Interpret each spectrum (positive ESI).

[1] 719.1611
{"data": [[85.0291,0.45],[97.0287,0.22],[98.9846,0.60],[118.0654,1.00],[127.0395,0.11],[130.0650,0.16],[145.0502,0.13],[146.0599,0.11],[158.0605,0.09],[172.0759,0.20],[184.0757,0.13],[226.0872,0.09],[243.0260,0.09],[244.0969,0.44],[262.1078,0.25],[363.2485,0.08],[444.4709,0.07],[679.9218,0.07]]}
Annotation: Tentatively iglu#2, O=P(O)(O)OC1C(O)C(CO)OC(n2ccc3ccccc32)C1O or a related isomer (C14H18NO8P, [2M+H]+). This ion alone may not settle the call. Confidence 0.51. tR 366 s.
Peak formulas, by exact mass: 85.0291: C4H5O2+ | 97.0287: C5H5O2+ | 98.9846: H4O4P+ | 118.0654: C8H8N+ | 127.0395: C6H7O3+ | 130.0650: C9H8N+ | 145.0502: C6H9O4+ | 146.0599: C9H8NO+ | 158.0605: C10H8NO+ | 172.0759: C11H10NO+ | 184.0757: C12H10NO+ | 226.0872: C14H12NO2+ | 243.0260: C8H7N2O7+ | 244.0969: C14H14NO3+ | 262.1078: C14H16NO4+

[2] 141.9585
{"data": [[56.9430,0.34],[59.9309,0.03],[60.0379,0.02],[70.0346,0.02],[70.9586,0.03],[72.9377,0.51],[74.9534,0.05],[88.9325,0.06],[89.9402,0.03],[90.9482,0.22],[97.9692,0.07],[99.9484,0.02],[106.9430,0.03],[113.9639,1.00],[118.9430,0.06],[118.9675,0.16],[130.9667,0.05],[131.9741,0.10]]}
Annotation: Reads as inorganic or metal-containing ion. Confidence 0.80. tR 379 s.

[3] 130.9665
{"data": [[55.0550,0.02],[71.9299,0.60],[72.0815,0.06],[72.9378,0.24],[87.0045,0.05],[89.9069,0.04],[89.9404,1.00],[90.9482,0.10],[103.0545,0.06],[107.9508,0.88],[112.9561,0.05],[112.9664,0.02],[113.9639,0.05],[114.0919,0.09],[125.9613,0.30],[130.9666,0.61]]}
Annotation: Reads as inorganic or metal-containing ion. Confidence 0.80. tR 379 s.

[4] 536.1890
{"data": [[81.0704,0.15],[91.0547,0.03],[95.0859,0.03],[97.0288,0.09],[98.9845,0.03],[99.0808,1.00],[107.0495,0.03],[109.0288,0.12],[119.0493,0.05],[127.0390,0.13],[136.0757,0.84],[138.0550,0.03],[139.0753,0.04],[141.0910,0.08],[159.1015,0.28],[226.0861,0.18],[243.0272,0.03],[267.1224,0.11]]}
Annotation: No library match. Formula: undetermined. Low-mass fragments fit 141.0910 C8H13O2+, 136.0757 C8H10NO+, 127.0390 C6H7O3+, 109.0288 C6H5O2+, 99.0808 C6H11O+, 97.0288 C5H5O2+, 81.0704 C6H9+. Commonly read as 136.0757 (tyrosine immonium), though other structures fit. tR 380 s.

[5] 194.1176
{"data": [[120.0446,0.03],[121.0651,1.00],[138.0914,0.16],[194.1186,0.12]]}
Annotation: [M+H]+ of C11H15NO2, probably N-[2-(4-hydroxyphenyl)ethyl]propanamide, CCC(=O)NCCc1ccc(O)cc1. Class: Phenols. Confidence 0.70. tR 386 s.
Ranked candidates for C11H15NO2 [M+H]+: N-[2-(4-hydroxyphenyl)ethyl]propanamide, CCC(=O)NCCc1ccc(O)cc1 0.70 | none of these 0.30
Peak formulas, by exact mass: 121.0651: C8H9O+ (piece *CCc1ccc(O)cc1) | 138.0914: C8H12NO+ (piece *NCCc1ccc(O)cc1) | 194.1186: precursor

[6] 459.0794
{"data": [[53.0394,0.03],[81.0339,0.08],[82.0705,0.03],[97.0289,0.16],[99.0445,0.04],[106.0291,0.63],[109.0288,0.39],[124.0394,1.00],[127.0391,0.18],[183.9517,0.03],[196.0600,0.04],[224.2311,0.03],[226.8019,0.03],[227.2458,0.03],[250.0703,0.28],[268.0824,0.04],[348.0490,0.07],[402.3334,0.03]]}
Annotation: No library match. Ranked ion formulas (unconfirmed): C22H16N2NaO8+ 0.29. Low-mass fragments fit 127.0391 C6H7O3+, 124.0394 C6H6NO2+, 109.0288 C6H5O2+, 97.0289 C5H5O2+, 81.0339 C5H5O+. tR 387 s.

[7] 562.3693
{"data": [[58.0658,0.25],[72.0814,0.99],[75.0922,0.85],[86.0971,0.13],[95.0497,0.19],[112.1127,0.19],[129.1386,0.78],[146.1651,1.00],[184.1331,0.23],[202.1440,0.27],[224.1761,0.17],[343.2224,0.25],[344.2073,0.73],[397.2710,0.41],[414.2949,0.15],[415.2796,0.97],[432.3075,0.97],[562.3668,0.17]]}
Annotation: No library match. Formula: undetermined. Low-mass fragments fit 146.1651 C7H20N3+, 129.1386 C7H17N2+, 112.1127 C7H14N+, 95.0497 C6H7O+, 86.0971 C5H12N+, 75.0922 C3H11N2+, 72.0814 C4H10N+, 58.0658 C3H8N+. tR 387 s.

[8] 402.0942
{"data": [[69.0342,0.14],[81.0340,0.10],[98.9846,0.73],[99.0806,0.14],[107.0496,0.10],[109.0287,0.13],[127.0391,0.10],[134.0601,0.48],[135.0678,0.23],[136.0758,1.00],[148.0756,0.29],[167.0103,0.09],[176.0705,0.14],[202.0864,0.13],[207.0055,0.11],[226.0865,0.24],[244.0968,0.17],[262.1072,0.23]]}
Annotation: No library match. Formula: undetermined. Low-mass fragments fit 136.0758 C8H10NO+, 134.0601 C8H8NO+, 127.0391 C6H7O3+, 109.0287 C6H5O2+, 107.0496 C7H7O+, 99.0806 C6H11O+, 81.0340 C5H5O+, 69.0342 C4H5O+. Commonly read as 136.0758 (tyrosine immonium), though other structures fit. tR 389 s.

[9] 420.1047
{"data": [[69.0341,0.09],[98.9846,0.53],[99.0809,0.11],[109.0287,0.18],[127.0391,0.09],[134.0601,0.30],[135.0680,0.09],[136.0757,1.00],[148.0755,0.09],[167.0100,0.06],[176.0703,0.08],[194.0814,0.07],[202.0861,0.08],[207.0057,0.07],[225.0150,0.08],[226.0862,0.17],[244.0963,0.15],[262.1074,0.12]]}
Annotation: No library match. Formula: undetermined. Low-mass fragments fit 136.0757 C8H10NO+, 134.0601 C8H8NO+, 127.0391 C6H7O3+, 109.0287 C6H5O2+, 99.0809 C6H11O+, 69.0341 C4H5O+. Commonly read as 136.0757 (tyrosine immonium), though other structures fit. tR 389 s.

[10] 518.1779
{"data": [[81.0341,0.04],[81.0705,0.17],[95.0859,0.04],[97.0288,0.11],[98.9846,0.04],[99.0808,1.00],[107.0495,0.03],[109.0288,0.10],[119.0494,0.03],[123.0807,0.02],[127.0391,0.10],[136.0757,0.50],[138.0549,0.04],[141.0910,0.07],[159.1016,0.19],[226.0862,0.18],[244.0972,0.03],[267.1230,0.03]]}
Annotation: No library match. Ranked ion formulas (unconfirmed): C27H29NNaO8+ 0.29. Low-mass fragments fit 159.1016 C8H15O3+, 141.0910 C8H13O2+, 136.0757 C8H10NO+, 127.0391 C6H7O3+, 109.0288 C6H5O2+, 99.0808 C6H11O+, 97.0288 C5H5O2+, 81.0705 C6H9+. Commonly read as 136.0757 (tyrosine immonium), though other structures fit. tR 389 s.

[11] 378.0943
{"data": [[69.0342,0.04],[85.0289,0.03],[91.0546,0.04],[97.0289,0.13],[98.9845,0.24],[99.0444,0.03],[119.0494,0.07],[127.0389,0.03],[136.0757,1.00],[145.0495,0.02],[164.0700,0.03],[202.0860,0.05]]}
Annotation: Best ion formula, uncertain: C14H21NO9P+. Confidence 0.61. tR 390 s.
Peak formulas, by exact mass: 97.0289: C5H5O2+ | 98.9845: H4O4P+ | 119.0494: C8H7O+ | 136.0757: C8H10NO+ | 202.0860: C12H12NO2+ loss of C2H9O7P

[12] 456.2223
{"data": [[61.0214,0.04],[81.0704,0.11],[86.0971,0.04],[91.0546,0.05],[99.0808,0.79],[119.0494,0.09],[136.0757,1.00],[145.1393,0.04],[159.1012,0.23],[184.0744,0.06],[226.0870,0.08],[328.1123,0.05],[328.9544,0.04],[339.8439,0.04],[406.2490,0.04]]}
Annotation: Best ion formula, uncertain: C22H34NO9+. This ion alone may not settle the call. Confidence 0.76. tR 392 s.
Peak formulas, by exact mass: 81.0704: C6H9+ | 86.0971: C5H12N+ | 91.0546: C7H7+ | 99.0808: C6H11O+ | 119.0494: C8H7O+ | 136.0757: C8H10NO+ | 159.1012: C8H15O3+ | 226.0870: C14H12NO2+

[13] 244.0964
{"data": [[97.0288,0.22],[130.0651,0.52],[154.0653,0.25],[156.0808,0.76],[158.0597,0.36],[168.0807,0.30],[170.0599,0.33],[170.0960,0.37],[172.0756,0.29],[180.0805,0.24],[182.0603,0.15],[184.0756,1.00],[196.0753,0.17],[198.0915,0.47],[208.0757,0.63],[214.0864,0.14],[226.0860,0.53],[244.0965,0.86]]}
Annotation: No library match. Formula: undetermined. Neutral losses: H2O to 226.0860, 2 H2O to 208.0757, CH2O2 to 198.0915, C2H4O2 to 184.0756. Low-mass fragments fit 156.0808 C11H10N+, 130.0651 C9H8N+, 97.0288 C5H5O2+. Commonly read as 130.0651 (indole methylene), though other structures fit. tR 392 s.

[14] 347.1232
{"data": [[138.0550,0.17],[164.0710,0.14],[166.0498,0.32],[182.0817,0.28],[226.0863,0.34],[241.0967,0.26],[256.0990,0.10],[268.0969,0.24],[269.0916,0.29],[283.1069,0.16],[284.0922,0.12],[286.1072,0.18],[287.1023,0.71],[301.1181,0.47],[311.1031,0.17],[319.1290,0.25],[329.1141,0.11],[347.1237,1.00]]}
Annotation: Likely formula C17H18N2O6 ([M+H]+, ion C17H19N2O6+). Confidence 0.81. tR 392 s.
Peak formulas, by exact mass: 138.0550: C7H8NO2+ | 164.0710: C9H10NO2+ loss of C8H9NO4 | 166.0498: C8H8NO3+ loss of C9H11NO3 | 182.0817: C9H12NO3+ loss of C8H7NO3 | 226.0863: C14H12NO2+ loss of C3H7NO4 | 268.0969: C16H14NO3+ loss of CH5NO3 | 283.1069: C13H17NO6+• | 284.0922: C16H14NO4+ loss of CH5NO2 | 311.1031: C17H15N2O4+ loss of 2 H2O | 319.1290: C16H19N2O5+ loss of CO | 329.1141: C17H17N2O5+ loss of H2O | 347.1237: precursor

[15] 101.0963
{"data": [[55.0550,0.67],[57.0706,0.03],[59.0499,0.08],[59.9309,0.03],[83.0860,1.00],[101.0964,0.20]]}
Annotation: Likely formula C6H12O ([M+H]+, ion C6H13O+). Confidence 0.74. tR 393 s.
Peak formulas, by exact mass: 55.0550: C4H7+ loss of C2H6O | 59.0499: C3H7O+ loss of C3H6 | 83.0860: C6H11+ loss of H2O | 101.0964: precursor

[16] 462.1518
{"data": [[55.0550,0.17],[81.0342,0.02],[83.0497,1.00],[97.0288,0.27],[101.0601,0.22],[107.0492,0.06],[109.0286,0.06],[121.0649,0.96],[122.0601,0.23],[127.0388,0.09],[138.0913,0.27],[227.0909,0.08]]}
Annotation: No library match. Formula: undetermined. Low-mass fragments fit 138.0913 C8H12NO+, 122.0601 C7H8NO+, 121.0649 C8H9O+, 109.0286 C6H5O2+, 107.0492 C7H7O+, 101.0601 C5H9O2+, 97.0288 C5H5O2+, 83.0497 C5H7O+. tR 394 s.

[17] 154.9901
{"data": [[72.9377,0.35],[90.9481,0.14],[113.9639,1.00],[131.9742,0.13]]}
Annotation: Reads as inorganic or metal-containing ion. Confidence 0.80. tR 397 s.

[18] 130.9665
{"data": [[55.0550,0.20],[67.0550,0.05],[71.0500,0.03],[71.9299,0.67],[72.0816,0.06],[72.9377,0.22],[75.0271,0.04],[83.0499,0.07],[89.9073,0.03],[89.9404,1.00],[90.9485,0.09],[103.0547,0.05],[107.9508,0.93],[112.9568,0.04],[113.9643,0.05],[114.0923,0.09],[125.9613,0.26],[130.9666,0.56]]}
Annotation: Reads as inorganic or metal-containing ion. Confidence 0.80. tR 406 s.

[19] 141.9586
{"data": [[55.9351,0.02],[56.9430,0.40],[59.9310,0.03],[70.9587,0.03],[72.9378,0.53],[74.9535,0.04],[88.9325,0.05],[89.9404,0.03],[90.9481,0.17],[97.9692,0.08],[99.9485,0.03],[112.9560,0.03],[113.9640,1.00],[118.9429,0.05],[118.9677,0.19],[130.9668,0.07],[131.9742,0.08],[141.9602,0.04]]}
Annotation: Reads as inorganic or metal-containing ion. Confidence 0.80. tR 410 s.

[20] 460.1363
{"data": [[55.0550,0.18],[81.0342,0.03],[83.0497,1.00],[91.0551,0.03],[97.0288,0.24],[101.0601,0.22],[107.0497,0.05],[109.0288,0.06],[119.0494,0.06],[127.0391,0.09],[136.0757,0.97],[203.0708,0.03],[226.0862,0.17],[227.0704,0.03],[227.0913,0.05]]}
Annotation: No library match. Formula: undetermined. Low-mass fragments fit 136.0757 C8H10NO+, 127.0391 C6H7O3+, 109.0288 C6H5O2+, 107.0497 C7H7O+, 101.0601 C5H9O2+, 97.0288 C5H5O2+, 83.0497 C5H7O+. Commonly read as 136.0757 (tyrosine immonium), though other structures fit. tR 411 s.

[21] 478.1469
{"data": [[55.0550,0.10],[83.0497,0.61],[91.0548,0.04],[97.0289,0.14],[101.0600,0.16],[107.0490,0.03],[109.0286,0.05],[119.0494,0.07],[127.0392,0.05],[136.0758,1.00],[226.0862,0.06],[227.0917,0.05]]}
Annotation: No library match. Ranked ion formulas (unconfirmed): C24H23F3NO6+ 0.15. Low-mass fragments fit 136.0758 C8H10NO+, 127.0392 C6H7O3+, 101.0600 C5H9O2+, 97.0289 C5H5O2+, 83.0497 C5H7O+, 55.0550 C4H7+. Commonly read as 136.0758 (tyrosine immonium), though other structures fit. tR 412 s.

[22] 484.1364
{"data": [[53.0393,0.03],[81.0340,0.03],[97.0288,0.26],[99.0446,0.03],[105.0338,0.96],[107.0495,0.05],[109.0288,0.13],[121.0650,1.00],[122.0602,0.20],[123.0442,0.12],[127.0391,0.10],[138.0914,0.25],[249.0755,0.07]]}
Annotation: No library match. Ranked ion formulas (unconfirmed): C26H23NNaO7+ 0.57. Top candidate: [M+Na]+ of C26H23NO7. Assuming C26H23NNaO7+: fragment formulas: 138.0914 C8H12NO+, 127.0391 C6H7O3+, 123.0442 C7H7O2+, 122.0602 C7H8NO+, 121.0650 C8H9O+, 109.0288 C6H5O2+, 107.0495 C7H7O+, 105.0338 C7H5O+, 97.0288 C5H5O2+. tR 416 s.

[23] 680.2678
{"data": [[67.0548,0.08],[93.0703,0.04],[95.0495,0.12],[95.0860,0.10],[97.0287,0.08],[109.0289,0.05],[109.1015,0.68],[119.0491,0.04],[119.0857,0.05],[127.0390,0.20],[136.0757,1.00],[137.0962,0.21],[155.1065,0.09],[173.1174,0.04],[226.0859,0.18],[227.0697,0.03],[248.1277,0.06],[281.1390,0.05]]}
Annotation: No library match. Formula: undetermined. Low-mass fragments fit 137.0962 C9H13O+, 136.0757 C8H10NO+, 127.0390 C6H7O3+, 109.1015 C8H13+, 97.0287 C5H5O2+, 95.0860 C7H11+, 95.0495 C6H7O+, 67.0548 C5H7+. Commonly read as 136.0757 (tyrosine immonium), though other structures fit. tR 422 s.

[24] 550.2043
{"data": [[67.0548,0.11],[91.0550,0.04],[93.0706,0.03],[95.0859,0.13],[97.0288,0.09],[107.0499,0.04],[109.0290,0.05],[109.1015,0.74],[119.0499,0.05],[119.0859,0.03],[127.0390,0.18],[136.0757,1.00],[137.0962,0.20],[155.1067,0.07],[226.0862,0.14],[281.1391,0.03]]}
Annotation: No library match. Formula: undetermined. Low-mass fragments fit 137.0962 C9H13O+, 136.0757 C8H10NO+, 127.0390 C6H7O3+, 109.1015 C8H13+, 109.0290 C6H5O2+, 97.0288 C5H5O2+, 95.0859 C7H11+, 67.0548 C5H7+. Commonly read as 136.0757 (tyrosine immonium), though other structures fit. tR 422 s.

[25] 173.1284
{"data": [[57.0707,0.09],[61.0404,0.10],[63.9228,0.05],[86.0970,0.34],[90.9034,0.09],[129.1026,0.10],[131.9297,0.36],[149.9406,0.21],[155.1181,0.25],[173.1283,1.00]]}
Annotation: Best ion formula, uncertain: C8H17N2O2+. Confidence 0.70. tR 423 s.
Peak formulas, by exact mass: 57.0707: C4H9+ loss of C4H8N2O2 | 86.0970: C5H12N+ loss of C3H5NO2 | 129.1026: C6H13N2O+ loss of C2H4O | 155.1181: C8H15N2O+ loss of H2O | 173.1283: precursor

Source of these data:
Sample origin: Caenorhabditis elegans
MS platform: Q Exactive HF
Preparation in this study: Methanol extraction of lyophilized worm pellets or spent medium; Vanquish UHPLC, Hypersil GOLD C18, water-acetonitrile with 0.1% formic acid; Q Exactive HF, positive mode, MS2 acquisition.
Study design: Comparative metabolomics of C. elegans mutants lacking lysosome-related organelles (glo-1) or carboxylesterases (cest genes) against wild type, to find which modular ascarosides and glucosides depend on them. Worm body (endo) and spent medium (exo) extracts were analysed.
Sample metadata: method: MS2 acquisition: top5; genotype: wild type (N2); material: worm body (endo-metabolome)
Study: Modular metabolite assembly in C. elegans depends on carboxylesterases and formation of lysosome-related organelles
